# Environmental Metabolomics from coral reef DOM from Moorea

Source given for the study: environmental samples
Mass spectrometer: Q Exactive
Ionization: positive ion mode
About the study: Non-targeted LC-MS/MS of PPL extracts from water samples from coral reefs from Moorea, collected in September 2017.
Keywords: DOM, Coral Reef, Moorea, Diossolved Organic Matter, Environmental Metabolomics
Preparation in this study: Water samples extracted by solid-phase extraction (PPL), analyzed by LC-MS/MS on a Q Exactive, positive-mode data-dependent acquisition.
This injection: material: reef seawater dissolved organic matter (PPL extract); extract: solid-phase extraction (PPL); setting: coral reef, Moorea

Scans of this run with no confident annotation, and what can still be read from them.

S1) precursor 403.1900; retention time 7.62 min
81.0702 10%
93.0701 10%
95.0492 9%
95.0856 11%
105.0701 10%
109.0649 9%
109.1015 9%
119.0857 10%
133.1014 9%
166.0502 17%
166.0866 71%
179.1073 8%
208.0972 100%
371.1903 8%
Low-mass fragments fit 166.0866 C9H12NO2+, 133.1014 C10H13+, 119.0857 C9H11+, 109.1015 C8H13+, 109.0649 C7H9O+, 105.0701 C8H9+, 95.0856 C7H11+, 95.0492 C6H7O+, 93.0701 C7H9+, 81.0702 C6H9+. Candidate ion formulas, none certain: C18H31N2O6S+ 0.16; C21H28ClN4O2+ 0.09. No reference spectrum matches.

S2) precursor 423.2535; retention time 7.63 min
105.0701 17% [C8H9+]
107.0857 15% [C8H11+]
119.0858 17% [C9H11+]
121.1015 16% [C9H13+]
145.1015 22% [C11H13+]
151.0756 17% [C9H11O2+]
157.1017 17% [C12H13+]
165.0914 16% [C10H13O2+]
197.1327 15% [C15H17+]
376.0588 16%
377.0662 17%
391.0823 76%
408.0846 31%
423.2542 100% [C27H35O4+ (precursor)]
The ion is C27H35O4+.

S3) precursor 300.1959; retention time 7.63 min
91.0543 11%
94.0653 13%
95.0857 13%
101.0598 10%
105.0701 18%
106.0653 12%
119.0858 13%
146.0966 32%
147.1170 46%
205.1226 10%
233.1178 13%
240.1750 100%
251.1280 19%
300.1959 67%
Precursor loses C2H4O2 to 240.1750. Low-mass fragments fit 147.1170 C11H15+, 146.0966 C10H12N+, 119.0858 C9H11+, 106.0653 C7H8N+, 105.0701 C8H9+, 101.0598 C5H9O2+, 95.0857 C7H11+, 94.0653 C6H8N+, 91.0543 C7H7+. Candidate ion formulas, none certain: C19H26NO2+ 0.44. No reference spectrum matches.

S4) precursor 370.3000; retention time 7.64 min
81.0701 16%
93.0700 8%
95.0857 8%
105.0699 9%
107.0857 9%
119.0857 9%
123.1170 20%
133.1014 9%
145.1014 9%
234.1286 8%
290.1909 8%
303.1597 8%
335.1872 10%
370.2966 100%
Low-mass fragments fit 145.1014 C11H13+, 133.1014 C10H13+, 123.1170 C9H15+, 119.0857 C9H11+, 107.0857 C8H11+, 105.0699 C8H9+, 95.0857 C7H11+, 93.0700 C7H9+, 81.0701 C6H9+. No confident formula. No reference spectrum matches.

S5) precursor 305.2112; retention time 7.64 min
81.0702 55% [C6H9+]
95.0856 72% [C7H11+]
107.0857 63% [C8H11+]
119.0858 55% [C9H11+]
121.1014 49% [C9H13+]
131.0858 58% [C10H11+]
133.1014 49% [C10H13+]
145.1015 58% [C11H13+]
157.1015 49% [C12H13+]
159.1170 64% [C12H15+]
171.1172 69% [C13H15+]
191.0819 50%
287.1642 100%
305.2118 59% [C19H29O3+ (precursor)]
The ion is C19H29O3+.

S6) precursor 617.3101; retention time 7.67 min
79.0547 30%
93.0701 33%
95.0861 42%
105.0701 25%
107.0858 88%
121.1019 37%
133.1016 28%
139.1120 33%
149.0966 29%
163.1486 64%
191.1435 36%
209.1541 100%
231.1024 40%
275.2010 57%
Low-mass fragments fit 163.1486 C12H19+, 149.0966 C10H13O+, 139.1120 C9H15O+, 133.1016 C10H13+, 121.1019 C9H13+, 107.0858 C8H11+, 105.0701 C8H9+, 95.0861 C7H11+, 93.0701 C7H9+, 79.0547 C6H7+. Candidate ion formulas, none certain: C35H46NaO8+ 0.13. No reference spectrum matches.

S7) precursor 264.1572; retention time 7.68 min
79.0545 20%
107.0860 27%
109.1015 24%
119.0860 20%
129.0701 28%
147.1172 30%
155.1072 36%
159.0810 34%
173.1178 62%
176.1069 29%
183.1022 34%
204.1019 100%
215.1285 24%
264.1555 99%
Low-mass fragments fit 173.1178 C9H17O3+, 155.1072 C9H15O2+, 109.1015 C8H13+, 107.0860 C8H11+, 79.0545 C6H7+. No confident formula. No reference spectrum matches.

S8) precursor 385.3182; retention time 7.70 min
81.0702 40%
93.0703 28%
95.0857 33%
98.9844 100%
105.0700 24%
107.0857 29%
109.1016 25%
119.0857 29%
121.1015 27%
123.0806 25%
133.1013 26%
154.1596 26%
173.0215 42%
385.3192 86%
Low-mass fragments fit 154.1596 C10H20N+, 133.1013 C10H13+, 123.0806 C8H11O+, 121.1015 C9H13+, 119.0857 C9H11+, 109.1016 C8H13+, 107.0857 C8H11+, 105.0700 C8H9+, 95.0857 C7H11+, 93.0703 C7H9+, 81.0702 C6H9+. No confident formula. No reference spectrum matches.
